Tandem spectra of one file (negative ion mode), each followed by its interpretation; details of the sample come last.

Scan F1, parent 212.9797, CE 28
118.9245; 0.08 / 151.1132; 0.02 / 168.9896; 1.00 <C3F7- (CO2 lost)> / 169.0878; 0.04 / 169.1226; 0.04
Tentatively PFBA, O=C(O)C(F)(F)C(F)(F)C(F)(F)F (C4HF7O2, [M-H]-). Class: Alkyl halides. Retention time: 13.6 min.
Possible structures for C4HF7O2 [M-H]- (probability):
  PFBA, O=C(O)C(F)(F)C(F)(F)C(F)(F)F: 58%
  not listed: 42%

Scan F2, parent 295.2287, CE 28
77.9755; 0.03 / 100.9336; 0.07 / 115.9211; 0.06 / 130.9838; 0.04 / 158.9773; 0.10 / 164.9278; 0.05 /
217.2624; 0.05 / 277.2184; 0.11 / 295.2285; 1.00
Best ion formula, uncertain: C18H31O3-. Retention time: 13.6 min.

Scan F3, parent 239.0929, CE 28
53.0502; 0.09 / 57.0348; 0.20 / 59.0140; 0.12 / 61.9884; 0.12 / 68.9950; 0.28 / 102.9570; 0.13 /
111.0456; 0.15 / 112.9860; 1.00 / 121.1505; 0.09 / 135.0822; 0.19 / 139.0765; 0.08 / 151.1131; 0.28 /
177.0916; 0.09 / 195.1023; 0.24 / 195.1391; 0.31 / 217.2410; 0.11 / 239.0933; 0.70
The ion is C12H15O5-. Another ion of the same compound would help confirm this. The spectrum may be mixed. Retention time: 13.7 min.

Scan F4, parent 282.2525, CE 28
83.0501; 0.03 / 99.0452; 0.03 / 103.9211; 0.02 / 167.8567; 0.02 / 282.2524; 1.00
Best ion formula, uncertain: C18H33O2-. The selected precursor is its M+1 isotope peak. Retention time: 13.7 min.

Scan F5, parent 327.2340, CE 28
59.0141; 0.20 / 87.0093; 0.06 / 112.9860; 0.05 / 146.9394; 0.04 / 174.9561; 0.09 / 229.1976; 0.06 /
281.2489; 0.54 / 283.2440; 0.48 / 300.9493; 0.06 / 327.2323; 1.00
The ion is C22H31O2-. Possibly formed in the source. Retention time: 13.7 min.

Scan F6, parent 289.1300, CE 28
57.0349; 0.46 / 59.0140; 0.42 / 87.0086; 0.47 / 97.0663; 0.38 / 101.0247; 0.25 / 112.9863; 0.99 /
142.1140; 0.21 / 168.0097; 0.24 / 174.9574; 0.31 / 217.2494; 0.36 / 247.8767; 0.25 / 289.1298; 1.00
Best ion formula, uncertain: C13H21O7-. Another ion of the same compound would help confirm this. Retention time: 13.7 min.

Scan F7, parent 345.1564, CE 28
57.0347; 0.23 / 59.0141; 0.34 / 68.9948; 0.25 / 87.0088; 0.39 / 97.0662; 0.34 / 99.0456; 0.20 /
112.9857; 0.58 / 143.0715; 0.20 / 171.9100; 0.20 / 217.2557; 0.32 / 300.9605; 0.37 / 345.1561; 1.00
Probably not a sample metabolite as such: magnesium adduct ion, MgC15H28NO4Cl-. Retention time: 13.7 min.

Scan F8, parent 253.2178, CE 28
57.0348; 0.08 <C3H5O-> / 59.0143; 0.04 <C2H3O2-> / 112.9864; 0.05 / 151.0753; 0.04 / 209.1550; 0.10 <C13H21O2- (C3H8 lost)> / 215.8340; 0.06 /
253.2175; 1.00 <precursor>
Best ion formula, uncertain: C16H29O2-. Retention time: 13.7 min.

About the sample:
Organism: Mus musculus
MS platform: Thermo Q Exactive HF hybrid Orbitrap
This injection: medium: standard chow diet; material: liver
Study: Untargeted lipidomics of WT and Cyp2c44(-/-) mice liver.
